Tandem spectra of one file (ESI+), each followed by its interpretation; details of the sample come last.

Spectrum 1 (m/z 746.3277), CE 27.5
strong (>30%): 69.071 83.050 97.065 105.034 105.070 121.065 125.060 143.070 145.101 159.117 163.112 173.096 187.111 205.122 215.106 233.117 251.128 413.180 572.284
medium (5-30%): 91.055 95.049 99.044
Low-mass fragments fit 159.117 C12H15+, 145.101 C11H13+, 125.060 C7H9O2+, 121.065 C8H9O+, 105.070 C8H9+, 99.044 C5H7O2+, 97.065 C6H9O+, 95.049 C6H7O+, 91.055 C7H7+, 83.050 C5H7O+, 69.071 C5H9+. Possible markers: 91.055 (benzyl or tropylium). Tentative formulas, best first: C40H48N3O11+ 0.09.

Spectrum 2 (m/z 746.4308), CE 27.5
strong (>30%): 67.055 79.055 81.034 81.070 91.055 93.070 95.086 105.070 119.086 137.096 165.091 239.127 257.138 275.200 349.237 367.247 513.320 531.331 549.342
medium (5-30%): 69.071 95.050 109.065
Low-mass fragments fit 119.086 C9H11+, 109.065 C7H9O+, 105.070 C8H9+, 95.086 C7H11+, 95.050 C6H7O+, 93.070 C7H9+, 91.055 C7H7+, 81.070 C6H9+, 81.034 C5H5O+, 79.055 C6H7+, 69.071 C5H9+, 67.055 C5H7+. Possible markers: 91.055 (benzyl or tropylium).

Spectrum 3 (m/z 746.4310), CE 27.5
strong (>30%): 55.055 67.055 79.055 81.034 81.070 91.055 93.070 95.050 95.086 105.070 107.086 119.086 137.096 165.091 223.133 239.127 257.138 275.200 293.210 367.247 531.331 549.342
Tentative formulas, best first: C37H64NO14+ 0.62. If right, neutral C37H60O14, [M+NH4]+. Under C37H64NO14+: fragment formulas: 549.342 C31H49O8+, 367.247 C21H35O5+, 293.210 C18H29O3+, 275.200 C18H27O2+, 257.138 C13H21O5+, 239.127 C13H19O4+, 223.133 C13H19O3+, 165.091 C10H13O2+, 137.096 C9H13O+, 119.086 C9H11+, 107.086 C8H11+, 105.070 C8H9+, 95.086 C7H11+, 95.050 C6H7O+, 93.070 C7H9+, 91.055 C7H7+, 81.070 C6H9+, 81.034 C5H5O+, 79.055 C6H7+, 67.055 C5H7+, 55.055 C4H7+.

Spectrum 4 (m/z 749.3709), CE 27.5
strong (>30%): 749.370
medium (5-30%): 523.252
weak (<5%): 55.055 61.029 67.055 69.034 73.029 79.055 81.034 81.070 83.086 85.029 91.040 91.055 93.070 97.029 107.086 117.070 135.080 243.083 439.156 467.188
Low-mass fragments fit 117.070 C9H9+, 107.086 C8H11+, 97.029 C5H5O2+, 93.070 C7H9+, 91.055 C7H7+, 91.040 C3H7O3+, 85.029 C4H5O2+, 83.086 C6H11+, 81.070 C6H9+, 81.034 C5H5O+, 79.055 C6H7+, 73.029 C3H5O2+, 69.034 C4H5O+, 67.055 C5H7+, 61.029 C2H5O2+. Possible markers: 91.055 (benzyl or tropylium). Tentative formulas, best first: C34H57N2O16+ 0.09.

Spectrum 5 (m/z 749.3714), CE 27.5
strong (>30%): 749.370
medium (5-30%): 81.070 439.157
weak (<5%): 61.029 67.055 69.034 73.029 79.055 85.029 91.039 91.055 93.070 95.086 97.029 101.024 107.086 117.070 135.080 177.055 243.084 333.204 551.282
Low-mass fragments fit 117.070 C9H9+, 107.086 C8H11+, 101.024 C4H5O3+, 97.029 C5H5O2+, 95.086 C7H11+, 93.070 C7H9+, 91.055 C7H7+, 91.039 C3H7O3+, 85.029 C4H5O2+, 81.070 C6H9+, 79.055 C6H7+, 73.029 C3H5O2+, 69.034 C4H5O+, 67.055 C5H7+, 61.029 C2H5O2+. Possible markers: 91.055 (benzyl or tropylium). Tentative formulas, best first: C37H58NaO14+ 0.44.

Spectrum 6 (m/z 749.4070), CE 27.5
strong (>30%): 749.406 [C38H62NaO13+ precursor]
medium (5-30%): 439.193 [C20H32NaO9+] 551.282 [C27H44NaO10+]
weak (<5%): 55.055 [C4H7+] 57.034 [C3H5O+] 61.029 [C2H5O2+] 67.055 [C5H7+] 69.034 [C4H5O+] 73.029 [C3H5O2+] 79.055 [C6H7+] 81.071 [C6H9+] 85.029 [C4H5O2+] 91.040 [C3H7O3+] 91.055 [C7H7+] 93.070 [C7H9+] 95.049 [C6H7O+] 97.029 [C5H5O2+] 105.070 [C8H9+] 107.086 [C8H11+] 135.117 [C10H15+] 243.083 333.203 [C18H30NaO4+]
Best ion formula, uncertain: C38H62NaO13+.

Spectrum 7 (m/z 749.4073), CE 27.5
strong (>30%): 749.407 [C38H62NaO13+ precursor]
medium (5-30%): 67.055 [C5H7+] 79.055 [C6H7+] 81.071 [C6H9+] 439.193 [C20H32NaO9+] 551.281 [C27H44NaO10+]
weak (<5%): 55.055 [C4H7+] 61.029 [C2H5O2+] 69.034 [C4H5O+] 69.071 [C5H9+] 73.029 [C3H5O2+] 81.034 [C5H5O+] 85.029 [C4H5O2+] 91.055 [C7H7+] 93.070 [C7H9+] 95.086 [C7H11+] 97.029 [C5H5O2+] 105.070 [C8H9+] 107.086 [C8H11+] 135.117 [C10H15+] 243.084 [C9H16NaO6+] 333.205
Best ion formula, uncertain: C38H62NaO13+.

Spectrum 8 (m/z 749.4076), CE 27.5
strong (>30%): 749.406 [C38H62NaO13+ precursor]
medium (5-30%): 61.029 [C2H5O2+] 79.055 [C6H7+] 85.029 [C4H5O2+] 93.070 [C7H9+] 97.029 [C5H5O2+] 281.136 [C13H22NaO5+] 491.261 [C25H40NaO8+]
weak (<5%): 57.034 [C3H5O+] 67.055 [C5H7+] 69.034 [C4H5O+] 73.029 [C3H5O2+] 81.034 [C5H5O+] 81.071 [C6H9+] 91.039 [C3H7O3+] 91.055 [C7H7+] 95.086 [C7H11+] 101.024 [C4H5O3+] 107.086 [C8H11+] 121.101 [C9H13+] 243.084 [C9H16NaO6+] 499.215 [C22H36NaO11+]
Best ion formula, uncertain: C38H62NaO13+.

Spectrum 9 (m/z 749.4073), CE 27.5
strong (>30%): 749.406 [C38H62NaO13+ precursor]
medium (5-30%): 67.055 [C5H7+] 79.055 [C6H7+] 81.070 [C6H9+] 91.055 [C7H7+] 93.070 [C7H9+] 95.086 [C7H11+] 439.193 [C20H32NaO9+] 551.282 [C27H44NaO10+]
weak (<5%): 55.055 [C4H7+] 57.034 [C3H5O+] 61.029 [C2H5O2+] 69.034 [C4H5O+] 85.029 [C4H5O2+] 97.029 [C5H5O2+] 105.070 [C8H9+] 107.086 [C8H11+] 109.101 [C8H13+] 119.085 [C9H11+] 121.101 [C9H13+] 135.117 [C10H15+] 307.226 [C19H31O3+]
Best ion formula, uncertain: C38H62NaO13+.

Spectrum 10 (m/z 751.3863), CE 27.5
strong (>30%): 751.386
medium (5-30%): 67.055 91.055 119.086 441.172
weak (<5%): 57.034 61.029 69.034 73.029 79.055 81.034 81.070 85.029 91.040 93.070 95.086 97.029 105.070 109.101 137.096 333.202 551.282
Low-mass fragments fit 137.096 C9H13O+, 119.086 C9H11+, 109.101 C8H13+, 105.070 C8H9+, 97.029 C5H5O2+, 95.086 C7H11+, 93.070 C7H9+, 91.055 C7H7+, 91.040 C3H7O3+, 85.029 C4H5O2+, 81.070 C6H9+, 81.034 C5H5O+, 79.055 C6H7+, 73.029 C3H5O2+, 69.034 C4H5O+, 67.055 C5H7+. Possible markers: 91.055 (benzyl or tropylium). Tentative formulas, best first: C37H60NaO14+ 0.08.

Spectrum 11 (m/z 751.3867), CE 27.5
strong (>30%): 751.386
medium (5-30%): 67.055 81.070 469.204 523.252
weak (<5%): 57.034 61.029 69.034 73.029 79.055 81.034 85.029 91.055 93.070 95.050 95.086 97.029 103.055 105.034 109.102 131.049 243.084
Low-mass fragments fit 109.102 C8H13+, 103.055 C8H7+, 97.029 C5H5O2+, 95.086 C7H11+, 95.050 C6H7O+, 93.070 C7H9+, 91.055 C7H7+, 85.029 C4H5O2+, 81.070 C6H9+, 81.034 C5H5O+, 79.055 C6H7+, 73.029 C3H5O2+, 69.034 C4H5O+, 67.055 C5H7+, 57.034 C3H5O+. Possible markers: 91.055 (benzyl or tropylium). Tentative formulas, best first: C37H60NaO14+ 0.23.

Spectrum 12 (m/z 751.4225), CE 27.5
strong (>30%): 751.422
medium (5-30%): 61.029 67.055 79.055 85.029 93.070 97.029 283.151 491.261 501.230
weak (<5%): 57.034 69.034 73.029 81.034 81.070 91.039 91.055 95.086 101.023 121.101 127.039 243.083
Low-mass fragments fit 127.039 C6H7O3+, 121.101 C9H13+, 101.023 C4H5O3+, 97.029 C5H5O2+, 95.086 C7H11+, 93.070 C7H9+, 91.055 C7H7+, 91.039 C3H7O3+, 85.029 C4H5O2+, 81.070 C6H9+, 81.034 C5H5O+, 79.055 C6H7+, 73.029 C3H5O2+, 69.034 C4H5O+, 67.055 C5H7+, 61.029 C2H5O2+. Possible markers: 91.055 (benzyl or tropylium). Tentative formulas, best first: C35H63N2O15+ 0.11; C38H64NaO13+ 0.09.

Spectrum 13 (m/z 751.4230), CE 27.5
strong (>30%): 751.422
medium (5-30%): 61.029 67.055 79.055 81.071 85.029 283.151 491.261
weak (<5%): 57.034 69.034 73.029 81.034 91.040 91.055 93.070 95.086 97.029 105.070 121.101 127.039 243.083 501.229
Low-mass fragments fit 121.101 C9H13+, 105.070 C8H9+, 97.029 C5H5O2+, 95.086 C7H11+, 93.070 C7H9+, 91.055 C7H7+, 91.040 C3H7O3+, 85.029 C4H5O2+, 81.071 C6H9+, 81.034 C5H5O+, 79.055 C6H7+, 73.029 C3H5O2+, 69.034 C4H5O+, 67.055 C5H7+, 61.029 C2H5O2+. Possible markers: 91.055 (benzyl or tropylium). Tentative formulas, best first: C38H64NaO13+ 0.10.

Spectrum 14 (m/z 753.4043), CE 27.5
strong (>30%): 81.070 [C6H9+] 95.086 [C7H11+] 173.096 [C12H13O+] 427.320 [C28H43O3+] 487.341 [C30H47O5+] 505.352 [C30H49O6+]
medium (5-30%): 67.055 [C5H7+] 69.071 [C5H9+] 85.029 [C4H5O2+] 91.055 [C7H7+] 93.070 [C7H9+] 105.070 [C8H9+] 107.086 [C8H11+] 109.101 [C8H13+] 121.065 [C8H9O+] 145.101 [C11H13+] 175.112 [C12H15O+] 213.128 [C15H17O+] 263.164 [C16H23O3+] 275.163 [C17H23O3+] 315.196 [C20H27O3+] 317.209
Best ion formula, uncertain: C39H61O14+. Likely class: Steroids and steroid derivatives.

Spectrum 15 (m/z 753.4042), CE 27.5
strong (>30%): 79.055 [C6H7+] 81.070 [C6H9+] 109.065 [C7H9O+] 283.153 [C15H23O5+] 291.195 [C18H27O3+] 573.340 [C33H49O8+]
medium (5-30%): 55.055 [C4H7+] 67.055 [C5H7+] 91.055 [C7H7+] 93.070 [C7H9+] 95.049 [C6H7O+] 95.086 [C7H11+] 105.070 [C8H9+] 107.086 [C8H11+] 117.070 [C9H9+] 119.086 [C9H11+] 145.101 [C11H13+] 163.111 [C11H15O+] 273.184 [C18H25O2+] 347.221 [C21H31O4+] 365.232 [C21H33O5+] 753.401 [C39H61O14+ precursor]
Best ion formula, uncertain: C39H61O14+.

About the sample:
Source given for the study: Aconitum carmichaelii
MS platform: Q Exactive
Project: Reference metabolome of Aconitum carmichaelii, several tissues, redundant spectra removed
